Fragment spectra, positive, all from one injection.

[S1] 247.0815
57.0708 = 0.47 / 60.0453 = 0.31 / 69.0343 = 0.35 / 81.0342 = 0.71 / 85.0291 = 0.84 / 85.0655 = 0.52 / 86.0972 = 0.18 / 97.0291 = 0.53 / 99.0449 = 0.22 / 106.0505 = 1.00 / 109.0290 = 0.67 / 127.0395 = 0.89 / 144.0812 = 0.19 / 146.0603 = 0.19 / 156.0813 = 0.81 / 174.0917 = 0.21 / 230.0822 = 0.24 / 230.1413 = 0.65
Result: Precursor loses C6H10O5 to 85.0291. Small ions: 146.0603 C9H8NO+, 127.0395 C6H7O3+, 109.0290 C6H5O2+, 106.0505 C3H8NO3+, 99.0449 C5H7O2+, 97.0291 C5H5O2+, 85.0655 C5H9O+, 85.0291 C4H5O2+, 81.0342 C5H5O+. Formula: undetermined. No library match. tR 342 s.

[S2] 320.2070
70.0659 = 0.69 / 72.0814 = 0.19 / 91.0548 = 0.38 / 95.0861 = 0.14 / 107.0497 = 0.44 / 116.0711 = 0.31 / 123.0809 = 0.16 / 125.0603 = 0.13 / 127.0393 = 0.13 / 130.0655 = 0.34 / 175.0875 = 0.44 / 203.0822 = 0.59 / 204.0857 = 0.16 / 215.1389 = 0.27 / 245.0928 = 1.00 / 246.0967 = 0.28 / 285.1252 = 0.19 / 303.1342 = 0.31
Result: Small ions: 116.0711 C5H10NO2+, 107.0497 C7H7O+, 95.0861 C7H11+, 91.0548 C7H7+, 72.0814 C4H10N+. Often a marker: 91.0548 (benzyl or tropylium); isomers are possible. Formula: undetermined. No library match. tR 340 s.

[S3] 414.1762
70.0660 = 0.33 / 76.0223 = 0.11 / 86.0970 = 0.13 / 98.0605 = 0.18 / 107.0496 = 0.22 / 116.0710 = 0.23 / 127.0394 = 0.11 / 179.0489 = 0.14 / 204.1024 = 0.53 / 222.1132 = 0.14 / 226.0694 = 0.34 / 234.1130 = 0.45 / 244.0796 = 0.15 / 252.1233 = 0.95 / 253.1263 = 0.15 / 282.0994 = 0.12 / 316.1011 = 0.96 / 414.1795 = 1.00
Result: Precursor loses C6H10O5 to 252.1233, C6H12O6 to 234.1130. Small ions: 127.0394 C6H7O3+, 116.0710 C5H10NO2+, 107.0496 C7H7O+, 98.0605 C5H8NO+, 86.0970 C5H12N+. Formula: undetermined. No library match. tR 339 s.

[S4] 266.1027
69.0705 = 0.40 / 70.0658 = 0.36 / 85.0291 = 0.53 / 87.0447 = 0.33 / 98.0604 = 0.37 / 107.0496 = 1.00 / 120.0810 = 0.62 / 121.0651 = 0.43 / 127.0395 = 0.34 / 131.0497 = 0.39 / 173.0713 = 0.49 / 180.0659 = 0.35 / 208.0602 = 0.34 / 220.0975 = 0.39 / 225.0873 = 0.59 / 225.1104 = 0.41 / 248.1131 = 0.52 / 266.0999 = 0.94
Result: Precursor loses CH2O2 to 220.0975. Small ions: 173.0713 C10H9N2O+, 127.0395 C6H7O3+, 121.0651 C8H9O+, 120.0810 C8H10N+, 107.0496 C7H7O+, 98.0604 C5H8NO+, 87.0447 C4H7O2+, 85.0291 C4H5O2+, 70.0658 C4H8N+, 69.0705 C5H9+. Often a marker: 120.0810 (phenylalanine immonium), 70.0658 (proline immonium); isomers are possible. Formula: undetermined. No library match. tR 336 s.

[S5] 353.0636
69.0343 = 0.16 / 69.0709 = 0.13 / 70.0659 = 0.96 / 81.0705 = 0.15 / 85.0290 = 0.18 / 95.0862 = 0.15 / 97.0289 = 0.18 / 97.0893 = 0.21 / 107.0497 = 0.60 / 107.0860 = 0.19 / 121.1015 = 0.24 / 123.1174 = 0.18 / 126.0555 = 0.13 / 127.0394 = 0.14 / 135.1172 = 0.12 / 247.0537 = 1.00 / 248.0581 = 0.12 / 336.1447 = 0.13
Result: Small ions: 135.1172 C10H15+, 127.0394 C6H7O3+, 126.0555 C6H8NO2+, 123.1174 C9H15+, 121.1015 C9H13+, 107.0860 C8H11+, 107.0497 C7H7O+, 97.0289 C5H5O2+, 95.0862 C7H11+, 85.0290 C4H5O2+, 81.0705 C6H9+. Formula: undetermined. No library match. tR 337 s.

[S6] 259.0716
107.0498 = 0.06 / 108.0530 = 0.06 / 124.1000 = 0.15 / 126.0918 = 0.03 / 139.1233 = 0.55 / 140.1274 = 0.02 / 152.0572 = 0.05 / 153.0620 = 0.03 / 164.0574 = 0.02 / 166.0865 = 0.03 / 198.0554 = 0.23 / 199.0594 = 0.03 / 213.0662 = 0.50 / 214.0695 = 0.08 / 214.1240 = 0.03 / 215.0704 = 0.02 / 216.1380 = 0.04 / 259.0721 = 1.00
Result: Tentative composition C13H11N2O4+. tR 342 s.

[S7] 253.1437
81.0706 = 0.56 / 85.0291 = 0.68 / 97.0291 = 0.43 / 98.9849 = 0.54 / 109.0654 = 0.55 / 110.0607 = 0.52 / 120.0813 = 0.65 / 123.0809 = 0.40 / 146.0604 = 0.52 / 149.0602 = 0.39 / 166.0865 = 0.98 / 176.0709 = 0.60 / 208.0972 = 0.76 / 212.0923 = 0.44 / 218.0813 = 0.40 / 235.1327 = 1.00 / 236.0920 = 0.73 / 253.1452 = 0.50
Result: Small ions: 123.0809 C8H11O+, 120.0813 C8H10N+, 109.0654 C7H9O+, 97.0291 C5H5O2+, 85.0291 C4H5O2+, 81.0706 C6H9+. Often a marker: 120.0813 (phenylalanine immonium); isomers are possible. Formula: undetermined. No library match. tR 341 s.

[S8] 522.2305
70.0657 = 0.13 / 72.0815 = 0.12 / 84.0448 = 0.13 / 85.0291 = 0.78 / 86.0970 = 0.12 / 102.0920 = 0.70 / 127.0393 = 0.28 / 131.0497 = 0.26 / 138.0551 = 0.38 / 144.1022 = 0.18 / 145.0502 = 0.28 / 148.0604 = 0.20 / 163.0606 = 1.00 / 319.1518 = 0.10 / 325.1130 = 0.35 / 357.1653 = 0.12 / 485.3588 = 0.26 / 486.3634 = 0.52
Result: Precursor loses C8H13NO5 to 319.1518. Small ions: 163.0606 C6H11O5+, 145.0502 C6H9O4+, 144.1022 C7H14NO2+, 138.0551 C7H8NO2+, 127.0393 C6H7O3+, 102.0920 C5H12NO+, 86.0970 C5H12N+, 85.0291 C4H5O2+, 84.0448 C4H6NO+, 72.0815 C4H10N+, 70.0657 C4H8N+. Often a marker: 163.0606 (hexose oxonium); isomers are possible. Formula: undetermined. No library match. tR 335 s.

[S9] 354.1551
59.0499 = 0.06 C3H7O+ / 70.0660 = 0.42 C4H8N+ / 85.0291 = 0.05 C4H5O2+ / 87.0447 = 0.09 C4H7O2+ / 97.0291 = 0.06 C5H5O2+ / 97.0892 = 0.08 / 103.0761 = 0.09 C5H11O2+ / 105.0551 = 0.08 C4H9O3+ / 107.0497 = 0.77 C7H7O+ / 112.0761 = 0.05 C6H10NO+ / 126.0917 = 0.06 C7H12NO+ / 127.0396 = 0.12 C6H7O3+ / 129.0913 = 0.05 C7H13O2+ / 137.0600 = 0.06 C8H9O2+ / 231.0406 = 0.21 / 249.0510 = 0.10 / 336.1457 = 0.07 C17H22NO6+ loss of H2O / 354.1554 = 1.00 C17H24NO7+ (precursor)
Result: Tentative composition C17H24NO7+. (p = 0.61). tR 340 s.

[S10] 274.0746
91.0548 = 0.10 C7H7+ loss of C4H9NO5S / 93.0706 = 0.07 C7H9+ loss of C4H7NO5S / 106.0657 = 0.08 C7H8N+ loss of C4H8O5S / 107.0498 = 0.09 C7H7O+ loss of C4H9NO4S / 123.0268 = 0.15 C7H7S+ loss of C4H9NO5 / 150.0376 = 0.77 C8H8NS+ loss of C3H8O5 / 151.0407 = 0.09 / 154.0866 = 0.08 C8H12NO2+ loss of C3H4O3S / 178.0866 = 0.08 C10H12NO2+ loss of CH4O3S / 210.0587 = 0.33 C10H12NO2S+ loss of CH2O2 + H2O / 212.0745 = 0.39 C10H14NO2S+ loss of CH2O3 / 215.0703 = 0.09 / 224.0923 = 0.14 C11H14NO4+ loss of H2OS / 225.0995 = 0.09 C11H15NO4+• / 256.0643 = 0.39 C11H14NO4S+ loss of H2O / 257.0716 = 0.37 / 258.0753 = 0.06 / 274.0751 = 1.00 C11H16NO5S+ (precursor)
Result: Tentative composition C11H16NO5S+. Another ion of the same compound would help confirm this. (p = 0.62). tR 342 s.

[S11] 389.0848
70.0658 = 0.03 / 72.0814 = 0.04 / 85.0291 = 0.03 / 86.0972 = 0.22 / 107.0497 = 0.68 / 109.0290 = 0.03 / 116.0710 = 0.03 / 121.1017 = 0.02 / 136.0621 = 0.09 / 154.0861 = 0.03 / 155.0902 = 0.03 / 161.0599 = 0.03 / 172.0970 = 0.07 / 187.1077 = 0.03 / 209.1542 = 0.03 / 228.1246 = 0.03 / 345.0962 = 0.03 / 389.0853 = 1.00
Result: Small ions: 136.0621 C5H6N5+, 107.0497 C7H7O+, 86.0972 C5H12N+, 85.0291 C4H5O2+, 72.0814 C4H10N+. Often a marker: 86.0972 (leucine or isoleucine immonium); isomers are possible. Formula: undetermined. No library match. tR 334 s.

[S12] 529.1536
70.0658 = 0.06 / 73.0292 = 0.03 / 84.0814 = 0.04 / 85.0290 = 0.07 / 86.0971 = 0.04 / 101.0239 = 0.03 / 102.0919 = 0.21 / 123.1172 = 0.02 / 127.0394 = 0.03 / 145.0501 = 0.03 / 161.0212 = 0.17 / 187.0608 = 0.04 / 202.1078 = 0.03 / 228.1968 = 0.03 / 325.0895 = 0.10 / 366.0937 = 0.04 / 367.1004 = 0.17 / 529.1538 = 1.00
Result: Small ions: 145.0501 C6H9O4+, 127.0394 C6H7O3+, 123.1172 C9H15+, 102.0919 C5H12NO+, 101.0239 C4H5O3+, 86.0971 C5H12N+, 85.0290 C4H5O2+, 84.0814 C5H10N+, 73.0292 C3H5O2+, 70.0658 C4H8N+. Often a marker: 86.0971 (leucine or isoleucine immonium), 84.0814 (lysine or pipecolate immonium), 70.0658 (proline immonium); isomers are possible. Formula: undetermined. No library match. tR 335 s.

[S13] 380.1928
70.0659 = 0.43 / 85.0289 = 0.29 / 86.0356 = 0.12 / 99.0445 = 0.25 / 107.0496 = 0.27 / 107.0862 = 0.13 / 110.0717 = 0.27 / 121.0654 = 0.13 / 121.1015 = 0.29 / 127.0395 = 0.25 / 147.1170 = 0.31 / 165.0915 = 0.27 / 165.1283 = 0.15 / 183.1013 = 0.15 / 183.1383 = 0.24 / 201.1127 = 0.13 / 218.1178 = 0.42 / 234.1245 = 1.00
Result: Small ions: 165.1283 C11H17O+, 147.1170 C11H15+, 127.0395 C6H7O3+, 121.1015 C9H13+, 121.0654 C8H9O+, 110.0717 C5H8N3+, 107.0862 C8H11+, 107.0496 C7H7O+, 99.0445 C5H7O2+, 85.0289 C4H5O2+. Often a marker: 110.0717 (histidine immonium); isomers are possible. Formula: undetermined. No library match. tR 341 s.

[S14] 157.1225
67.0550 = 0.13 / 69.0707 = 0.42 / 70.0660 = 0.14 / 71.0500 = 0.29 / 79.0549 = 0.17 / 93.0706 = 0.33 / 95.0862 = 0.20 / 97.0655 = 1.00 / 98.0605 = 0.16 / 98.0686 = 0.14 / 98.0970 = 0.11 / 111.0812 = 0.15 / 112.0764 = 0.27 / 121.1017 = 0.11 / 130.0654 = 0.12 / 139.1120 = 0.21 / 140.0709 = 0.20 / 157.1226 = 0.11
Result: Precursor loses H2O to 139.1120, 2 H2O to 121.1017, C2H6O to 111.0812. Small ions: 139.1120 C9H15O+, 112.0764 C6H10NO+, 111.0812 C7H11O+, 98.0970 C6H12N+, 98.0605 C5H8NO+, 97.0655 C6H9O+, 95.0862 C7H11+. Formula: undetermined. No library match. tR 339 s.

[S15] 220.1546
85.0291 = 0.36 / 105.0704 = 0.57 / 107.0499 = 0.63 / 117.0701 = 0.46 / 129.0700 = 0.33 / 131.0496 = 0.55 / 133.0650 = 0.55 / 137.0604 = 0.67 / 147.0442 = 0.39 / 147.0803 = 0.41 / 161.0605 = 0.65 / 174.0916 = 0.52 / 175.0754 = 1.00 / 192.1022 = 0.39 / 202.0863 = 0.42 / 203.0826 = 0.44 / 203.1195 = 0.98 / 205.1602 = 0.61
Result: Formula: undetermined. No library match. tR 334 s.

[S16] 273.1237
70.0658 = 0.03 C4H8N+ / 72.0815 = 0.03 C4H10N+ / 95.0610 = 0.16 C5H7N2+ loss of C10H10O3 / 99.0560 = 0.10 C4H7N2O+ loss of C11H10O2 / 100.0401 = 0.04 C4H6NO2+ loss of C11H11NO / 107.0497 = 0.08 C7H7O+ loss of C8H10N2O2 / 109.0768 = 0.06 C6H9N2+ loss of C9H8O3 / 120.0686 = 0.07 C7H8N2+• / 123.0446 = 0.03 C7H7O2+ loss of C8H10N2O / 125.0476 = 0.25 C6H7NO2+• / 128.0708 = 0.03 C6H10NO2+ loss of C9H7NO / 133.0652 = 0.03 C9H9O+ loss of C6H8N2O2 / 150.0556 = 0.05 C8H8NO2+ loss of C7H9NO / 166.0744 = 0.06 C8H10N2O2+• / 227.1189 = 0.06 C14H15N2O+ loss of CH2O2 / 228.1591 = 0.05 / 256.0962 = 0.10 / 273.1241 = 1.00 C15H17N2O3+ (precursor)
Result: [M+H]+ of C15H16N2O3; best candidate, uncertain: O=C(O)C(Cc1ccc(O)cc1)NCc1cccnc1. (p = 0.63). tR 335 s.
Ranked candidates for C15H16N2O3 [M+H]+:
  O=C(O)C(Cc1ccc(O)cc1)NCc1cccnc1 (0.63)
  2-(4-aminoanilino)-3-(4-hydroxyphenyl)propanoic acid, Nc1ccc(NC(Cc2ccc(O)cc2)C(=O)O)cc1 (0.08)
  O=C(O)C(Cc1ccc(O)cc1)NCc1ccccn1 (0.03)
  not listed (0.26)

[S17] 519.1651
70.0660 = 0.08 C4H8N+ / 81.0343 = 0.15 C5H5O+ / 84.0451 = 0.14 C4H6NO+ / 97.0290 = 0.27 C5H5O2+ / 107.0497 = 1.00 C7H7O+ / 122.0276 = 0.15 C3H8NO2S+ / 130.0503 = 0.20 C5H8NO3+ / 137.0599 = 0.08 C8H9O2+ / 188.0374 = 0.11 / 208.0610 = 0.39 C10H10NO4+ / 234.0440 = 0.16 C8H12NO5S+ / 238.0716 = 0.10 C11H12NO5+ / 435.1235 = 0.25 C20H23N2O7S+ loss of CH8O4 / 483.1443 = 0.30 C21H27N2O9S+ loss of 2 H2O / 484.1456 = 0.10 / 501.1543 = 0.30 / 502.1583 = 0.08 / 519.1638 = 0.43 C21H31N2O11S+ (precursor)
Result: Tentative composition C21H31N2O11S+. (p = 0.59). tR 335 s.

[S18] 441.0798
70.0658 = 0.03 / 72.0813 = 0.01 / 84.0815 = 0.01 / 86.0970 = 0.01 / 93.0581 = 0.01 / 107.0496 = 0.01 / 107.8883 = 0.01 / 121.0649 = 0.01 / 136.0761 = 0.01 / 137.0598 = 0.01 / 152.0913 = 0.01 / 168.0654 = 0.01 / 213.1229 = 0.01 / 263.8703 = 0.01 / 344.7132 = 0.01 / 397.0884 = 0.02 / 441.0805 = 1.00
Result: Small ions: 136.0761 C8H10NO+, 121.0649 C8H9O+, 107.0496 C7H7O+, 86.0970 C5H12N+, 84.0815 C5H10N+, 72.0813 C4H10N+, 70.0658 C4H8N+. Often a marker: 136.0761 (tyrosine immonium), 86.0970 (leucine or isoleucine immonium), 84.0815 (lysine or pipecolate immonium); isomers are possible. Formula: undetermined. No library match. tR 338 s.

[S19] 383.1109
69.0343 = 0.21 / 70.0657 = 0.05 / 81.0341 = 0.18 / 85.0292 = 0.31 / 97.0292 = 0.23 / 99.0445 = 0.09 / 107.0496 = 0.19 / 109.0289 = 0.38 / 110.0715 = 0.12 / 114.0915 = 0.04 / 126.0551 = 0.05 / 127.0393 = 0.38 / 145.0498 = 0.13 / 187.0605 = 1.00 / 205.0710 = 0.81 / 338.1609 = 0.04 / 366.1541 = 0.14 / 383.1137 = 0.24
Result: Small ions: 145.0498 C6H9O4+, 127.0393 C6H7O3+, 110.0715 C5H8N3+, 109.0289 C6H5O2+, 107.0496 C7H7O+, 99.0445 C5H7O2+, 97.0292 C5H5O2+, 85.0292 C4H5O2+, 81.0341 C5H5O+, 70.0657 C4H8N+. Formula: undetermined. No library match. tR 336 s.

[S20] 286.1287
70.0659 = 0.11 C4H8N+ / 95.0860 = 0.06 C7H11+ loss of C6H9NO6 / 107.0497 = 1.00 C7H7O+ loss of C6H13NO5 / 108.0530 = 0.06 / 109.0654 = 0.11 C7H9O+ loss of C6H11NO5 / 110.0277 = 0.13 / 116.0711 = 0.07 C5H10NO2+ loss of C8H10O4 / 124.0760 = 0.07 C7H10NO+ loss of C6H10O5 / 134.0272 = 0.06 / 163.0755 = 0.09 C10H11O2+ loss of C3H9NO4 / 180.0882 = 0.90 C6H14NO5+ loss of C7H6O / 180.1026 = 0.32 C10H14NO2+ loss of C3H6O4 / 181.0647 = 0.19 / 181.0912 = 0.10 / 209.1173 = 0.06 C12H17O3+ loss of CH3NO3 / 233.1180 = 0.07 / 251.1284 = 0.13 / 269.1401 = 0.09
Result: Ion C13H20NO6+, likely [M+H]+ of C13H19NO6; structure open. (p = 0.78). tR 340 s.

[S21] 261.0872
74.0244 = 0.10 C2H4NO2+ loss of C11H9NO2 / 86.0972 = 0.06 / 107.0496 = 0.08 C7H7O+ loss of C6H6N2O3 / 118.0654 = 0.03 / 142.0656 = 0.10 C10H8N+ loss of C3H5NO4 / 145.0763 = 0.21 C9H9N2+ loss of C4H4O4 / 155.0822 = 0.05 / 170.0605 = 0.65 C11H8NO+ loss of C2H5NO3 / 171.0641 = 0.11 / 188.0711 = 1.00 C11H10NO2+ loss of C2H3NO2 / 189.0744 = 0.13 / 217.0977 = 0.04 / 244.1111 = 0.05
Result: Tentatively O=C(O)C1Cc2c([nH]c3ccccc23)C(C(=O)O)N1 or a related isomer (C13H12N2O4, [M+H]+). (p = 0.52). tR 338 s.
Ranked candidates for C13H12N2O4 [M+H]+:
  O=C(O)C1Cc2c([nH]c3ccccc23)C(C(=O)O)N1 (0.41)
  not listed (0.59)

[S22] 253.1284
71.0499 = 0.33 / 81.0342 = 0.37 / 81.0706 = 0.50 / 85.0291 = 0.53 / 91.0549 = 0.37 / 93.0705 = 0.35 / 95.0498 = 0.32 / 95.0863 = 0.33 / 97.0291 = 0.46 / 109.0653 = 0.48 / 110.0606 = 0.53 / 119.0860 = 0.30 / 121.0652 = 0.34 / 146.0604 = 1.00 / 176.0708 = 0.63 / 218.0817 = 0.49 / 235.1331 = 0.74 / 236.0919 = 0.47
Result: Tentative composition C10H21O7+. The call may need more than this one scan. tR 339 s.

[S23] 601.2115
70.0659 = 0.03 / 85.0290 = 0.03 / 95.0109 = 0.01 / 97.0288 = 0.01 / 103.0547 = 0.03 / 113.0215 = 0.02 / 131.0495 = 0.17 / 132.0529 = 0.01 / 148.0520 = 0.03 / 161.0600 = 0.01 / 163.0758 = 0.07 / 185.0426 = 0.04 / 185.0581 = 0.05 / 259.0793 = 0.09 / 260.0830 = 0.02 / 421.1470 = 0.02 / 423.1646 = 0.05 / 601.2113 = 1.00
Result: Small ions: 103.0547 C8H7+, 97.0288 C5H5O2+, 85.0290 C4H5O2+, 70.0659 C4H8N+. Often a marker: 70.0659 (proline immonium); isomers are possible. Formula: undetermined. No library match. tR 339 s.

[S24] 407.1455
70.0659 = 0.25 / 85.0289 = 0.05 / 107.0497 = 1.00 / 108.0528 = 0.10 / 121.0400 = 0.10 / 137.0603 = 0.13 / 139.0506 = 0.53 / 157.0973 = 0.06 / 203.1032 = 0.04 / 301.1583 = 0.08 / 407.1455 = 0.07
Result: Formula candidates: C19H23N2O8+, score 0.58. If right, neutral C19H22N2O8, [M+H]+. Under C19H23N2O8+: main product ions: 203.1032 C8H15N2O4+, 157.0973 C7H13N2O2+, 139.0506 C6H7N2O2+, 137.0603 C8H9O2+, 121.0400 C6H5N2O+, 107.0497 C7H7O+, 85.0289 C4H5O2+, 70.0659 C4H8N+. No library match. tR 335 s.

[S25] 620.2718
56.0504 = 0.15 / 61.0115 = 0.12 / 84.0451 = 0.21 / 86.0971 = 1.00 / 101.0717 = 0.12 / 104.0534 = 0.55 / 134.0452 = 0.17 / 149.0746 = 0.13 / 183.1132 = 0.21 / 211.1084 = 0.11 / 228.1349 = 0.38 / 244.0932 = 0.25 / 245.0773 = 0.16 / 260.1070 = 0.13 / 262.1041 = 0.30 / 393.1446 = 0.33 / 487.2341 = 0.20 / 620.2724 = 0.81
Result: Small ions: 101.0717 C4H9N2O+, 86.0971 C5H12N+, 84.0451 C4H6NO+. Often a marker: 86.0971 (leucine or isoleucine immonium), 84.0451 (glutamate or glutamine fragment); isomers are possible. Formula: undetermined. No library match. tR 334 s.

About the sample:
Organism: Cyrtopodium glutiniferum
MS platform: Q Exactive Plus
Preparation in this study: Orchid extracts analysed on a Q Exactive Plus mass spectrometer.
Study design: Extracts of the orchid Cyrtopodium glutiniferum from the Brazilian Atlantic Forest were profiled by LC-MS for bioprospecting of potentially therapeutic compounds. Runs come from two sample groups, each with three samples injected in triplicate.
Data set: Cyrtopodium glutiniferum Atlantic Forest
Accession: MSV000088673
